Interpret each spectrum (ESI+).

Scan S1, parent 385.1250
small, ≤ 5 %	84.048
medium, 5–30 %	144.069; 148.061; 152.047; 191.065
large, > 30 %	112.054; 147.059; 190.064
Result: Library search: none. Candidate ion formulas, none certain: C20H21N2O4S+, score 0.10. Retention time: 2.7 min.

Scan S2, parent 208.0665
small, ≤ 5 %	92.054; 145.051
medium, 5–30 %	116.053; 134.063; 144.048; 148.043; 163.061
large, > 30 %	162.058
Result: Likely formula C7H13NO4S ([M+H]+, ion C7H14NO4S+). Estimated probability 0.83. Retention time: 2.9 min.
Peak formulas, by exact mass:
  m/z 116.053 C5H10NS+ loss of C2H4O4
  m/z 134.063 C5H12NOS+ loss of C2H2O3
  m/z 144.048 C6H10NOS+ loss of CH2O2 + H2O
  m/z 148.043 C5H10NO2S+ loss of C2H4O2
  m/z 162.058 C6H12NO2S+ loss of CH2O2

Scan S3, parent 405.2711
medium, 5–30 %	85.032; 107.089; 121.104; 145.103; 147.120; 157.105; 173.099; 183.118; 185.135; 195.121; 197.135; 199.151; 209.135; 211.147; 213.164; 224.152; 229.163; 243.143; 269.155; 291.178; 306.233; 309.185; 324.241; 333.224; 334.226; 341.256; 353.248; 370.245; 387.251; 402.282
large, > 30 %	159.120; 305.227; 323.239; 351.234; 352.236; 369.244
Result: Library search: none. No formula scored well. Losses from the precursor: CH2O2 + H2O to 341.256. Retention time: 4.9 min.

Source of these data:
Organism or sample type: Mus musculus
MS platform: impact
Material: feces
Infection phase: pre
Treatment: uninfected control
Extract: 50% methanol
Method: LC-MS C18 positive ESI, maXis Impact
Latitude and longitude as deposited: 32.84 N, 117.26 W
Time: day 0 post-infection
Health: healthy
Repository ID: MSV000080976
